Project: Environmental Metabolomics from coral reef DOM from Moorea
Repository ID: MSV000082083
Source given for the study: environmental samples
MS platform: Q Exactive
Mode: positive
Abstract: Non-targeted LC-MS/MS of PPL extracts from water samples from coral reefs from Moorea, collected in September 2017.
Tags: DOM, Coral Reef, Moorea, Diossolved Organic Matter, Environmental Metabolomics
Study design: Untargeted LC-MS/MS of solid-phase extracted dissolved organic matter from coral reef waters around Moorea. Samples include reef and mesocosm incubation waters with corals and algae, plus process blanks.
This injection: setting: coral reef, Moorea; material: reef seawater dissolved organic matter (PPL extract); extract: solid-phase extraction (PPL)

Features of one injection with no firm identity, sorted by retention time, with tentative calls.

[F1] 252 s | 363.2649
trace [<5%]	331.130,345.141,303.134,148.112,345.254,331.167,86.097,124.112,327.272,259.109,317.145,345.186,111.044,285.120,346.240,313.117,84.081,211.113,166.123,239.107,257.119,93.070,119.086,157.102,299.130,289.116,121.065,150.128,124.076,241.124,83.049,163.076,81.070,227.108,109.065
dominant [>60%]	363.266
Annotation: Fragments with one fitting formula: 166.123 C10H16NO+, 157.102 C12H13+, 150.128 C10H16N+, 148.112 C10H14N+, 124.112 C8H14N+, 124.076 C7H10NO+, 121.065 C8H9O+, 119.086 C9H11+, 111.044 C6H7O2+, 109.065 C7H9O+, 93.070 C7H9+, 86.097 C5H12N+, 84.081 C5H10N+, 83.049 C5H7O+, 81.070 C6H9+. Often a marker: 86.097 (leucine or isoleucine immonium), 84.081 (lysine or pipecolate immonium); isomers are possible.

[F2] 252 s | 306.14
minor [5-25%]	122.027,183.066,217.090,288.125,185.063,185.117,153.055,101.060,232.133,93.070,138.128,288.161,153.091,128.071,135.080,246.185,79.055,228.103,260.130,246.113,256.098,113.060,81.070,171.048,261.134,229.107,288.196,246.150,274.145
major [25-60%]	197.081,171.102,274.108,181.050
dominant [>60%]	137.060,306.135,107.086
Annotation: Fragments with one fitting formula: 101.060 C5H9O2+, 93.070 C7H9+, 81.070 C6H9+, 79.055 C6H7+.

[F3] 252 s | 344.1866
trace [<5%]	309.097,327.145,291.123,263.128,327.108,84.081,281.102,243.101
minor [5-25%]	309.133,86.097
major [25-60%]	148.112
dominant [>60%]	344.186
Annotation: Fragments with one fitting formula: 148.112 C10H14N+, 86.097 C5H12N+.

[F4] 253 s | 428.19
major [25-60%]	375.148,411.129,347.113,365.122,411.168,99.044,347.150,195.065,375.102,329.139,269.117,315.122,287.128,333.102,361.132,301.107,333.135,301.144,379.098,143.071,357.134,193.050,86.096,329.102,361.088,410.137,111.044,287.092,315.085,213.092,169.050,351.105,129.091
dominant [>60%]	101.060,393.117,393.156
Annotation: Fragments with one fitting formula: 143.071 C7H11O3+, 129.091 C7H13O2+, 111.044 C6H7O2+, 101.060 C5H9O2+, 99.044 C5H7O2+, 86.096 C5H12N+. Often a marker: 86.096 (leucine or isoleucine immonium); isomers are possible.

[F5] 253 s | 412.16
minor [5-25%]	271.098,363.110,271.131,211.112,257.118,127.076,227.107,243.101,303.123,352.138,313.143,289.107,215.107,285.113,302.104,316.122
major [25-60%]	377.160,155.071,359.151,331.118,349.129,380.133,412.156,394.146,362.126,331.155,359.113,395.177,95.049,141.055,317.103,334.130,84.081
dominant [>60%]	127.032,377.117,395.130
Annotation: Fragments with one fitting formula: 155.071 C8H11O3+, 141.055 C7H9O3+, 127.076 C7H11O2+, 95.049 C6H7O+, 84.081 C5H10N+. Often a marker: 84.081 (lysine or pipecolate immonium); isomers are possible.

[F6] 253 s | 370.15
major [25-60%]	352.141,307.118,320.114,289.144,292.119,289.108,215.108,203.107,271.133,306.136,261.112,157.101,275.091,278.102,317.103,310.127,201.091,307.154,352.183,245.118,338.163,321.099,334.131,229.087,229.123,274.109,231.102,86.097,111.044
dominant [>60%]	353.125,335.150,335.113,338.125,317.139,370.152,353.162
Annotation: Fragments with one fitting formula: 157.101 C12H13+, 111.044 C6H7O2+, 86.097 C5H12N+. Often a marker: 86.097 (leucine or isoleucine immonium); isomers are possible.

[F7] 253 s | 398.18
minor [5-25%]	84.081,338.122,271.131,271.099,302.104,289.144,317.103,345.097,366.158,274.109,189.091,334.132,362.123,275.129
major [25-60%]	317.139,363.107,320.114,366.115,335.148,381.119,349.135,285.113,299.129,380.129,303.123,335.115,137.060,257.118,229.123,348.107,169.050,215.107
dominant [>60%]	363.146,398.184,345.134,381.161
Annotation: Fragments with one fitting formula: 137.060 C8H9O2+, 84.081 C5H10N+. Often a marker: 84.081 (lysine or pipecolate immonium); isomers are possible.

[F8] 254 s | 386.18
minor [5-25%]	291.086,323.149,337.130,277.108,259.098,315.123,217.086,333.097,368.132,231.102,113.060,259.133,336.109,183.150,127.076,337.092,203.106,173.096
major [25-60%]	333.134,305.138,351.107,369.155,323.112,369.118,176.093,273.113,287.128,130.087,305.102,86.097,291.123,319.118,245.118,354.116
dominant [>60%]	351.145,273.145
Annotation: Fragments with one fitting formula: 130.087 C6H12NO2+, 127.076 C7H11O2+, 113.060 C6H9O2+, 86.097 C5H12N+. Often a marker: 86.097 (leucine or isoleucine immonium); isomers are possible.

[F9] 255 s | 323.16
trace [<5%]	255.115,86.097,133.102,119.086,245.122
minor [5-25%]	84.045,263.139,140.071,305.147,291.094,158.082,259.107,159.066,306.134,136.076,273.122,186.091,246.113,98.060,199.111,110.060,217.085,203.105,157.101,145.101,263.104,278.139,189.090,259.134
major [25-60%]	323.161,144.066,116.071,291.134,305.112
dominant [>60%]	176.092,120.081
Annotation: Fragments with one fitting formula: 159.066 C7H11O4+, 158.082 C7H12NO3+, 157.101 C12H13+, 145.101 C11H13+, 144.066 C6H10NO3+, 140.071 C7H10NO2+, 136.076 C8H10NO+, 120.081 C8H10N+, 116.071 C5H10NO2+, 110.060 C6H8NO+, 98.060 C5H8NO+, 84.045 C4H6NO+. Often a marker: 120.081 (phenylalanine immonium), 84.045 (glutamate or glutamine fragment); isomers are possible.

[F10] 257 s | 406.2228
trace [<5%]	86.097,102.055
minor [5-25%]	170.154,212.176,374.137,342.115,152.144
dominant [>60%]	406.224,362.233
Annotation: Fragments with one fitting formula: 170.154 C10H20NO+, 152.144 C10H18N+, 102.055 C4H8NO2+, 86.097 C5H12N+.

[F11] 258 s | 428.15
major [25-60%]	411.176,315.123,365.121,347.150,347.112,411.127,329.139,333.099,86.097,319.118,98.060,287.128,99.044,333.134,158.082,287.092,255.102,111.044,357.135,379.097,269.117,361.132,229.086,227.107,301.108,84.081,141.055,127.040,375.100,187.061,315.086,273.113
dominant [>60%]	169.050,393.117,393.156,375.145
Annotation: Likely metal adduct ion. Confidence 0.69.

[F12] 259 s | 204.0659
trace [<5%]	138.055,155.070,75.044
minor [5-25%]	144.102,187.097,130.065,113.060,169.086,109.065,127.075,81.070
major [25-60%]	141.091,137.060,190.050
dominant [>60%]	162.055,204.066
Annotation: Fragments with one fitting formula: 141.091 C8H13O2+, 130.065 C9H8N+, 127.075 C7H11O2+, 109.065 C7H9O+. Often a marker: 130.065 (indole methylene); isomers are possible.

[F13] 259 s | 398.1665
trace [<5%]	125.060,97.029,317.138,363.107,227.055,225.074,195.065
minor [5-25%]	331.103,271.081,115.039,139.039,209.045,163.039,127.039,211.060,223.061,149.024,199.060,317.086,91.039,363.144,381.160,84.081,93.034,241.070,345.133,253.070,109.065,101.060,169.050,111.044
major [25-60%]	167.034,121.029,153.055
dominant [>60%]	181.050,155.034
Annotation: Fragments with one fitting formula: 169.050 C8H9O4+, 155.034 C7H7O4+, 153.055 C8H9O3+, 139.039 C7H7O3+, 127.039 C6H7O3+, 115.039 C5H7O3+, 111.044 C6H7O2+, 109.065 C7H9O+, 101.060 C5H9O2+, 93.034 C6H5O+, 91.039 C3H7O3+, 84.081 C5H10N+.

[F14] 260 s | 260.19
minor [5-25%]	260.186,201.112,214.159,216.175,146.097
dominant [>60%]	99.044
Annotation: No confident match or formula.

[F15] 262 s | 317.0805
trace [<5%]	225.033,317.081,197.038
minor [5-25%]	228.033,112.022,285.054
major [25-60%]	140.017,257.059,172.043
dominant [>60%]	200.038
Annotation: Unassigned.

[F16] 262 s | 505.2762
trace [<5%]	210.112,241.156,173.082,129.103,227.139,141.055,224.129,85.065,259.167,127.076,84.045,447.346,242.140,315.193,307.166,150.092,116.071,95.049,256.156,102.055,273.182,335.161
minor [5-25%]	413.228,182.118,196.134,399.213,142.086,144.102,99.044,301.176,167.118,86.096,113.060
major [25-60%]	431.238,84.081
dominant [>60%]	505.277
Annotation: Fragments with one fitting formula: 167.118 C9H15N2O+, 144.102 C7H14NO2+, 142.086 C7H12NO2+, 141.055 C7H9O3+, 129.103 C6H13N2O+, 127.076 C7H11O2+, 113.060 C6H9O2+, 99.044 C5H7O2+, 86.096 C5H12N+, 85.065 C5H9O+, 84.081 C5H10N+, 84.045 C4H6NO+. Often a marker: 84.081 (lysine or pipecolate immonium); isomers are possible.
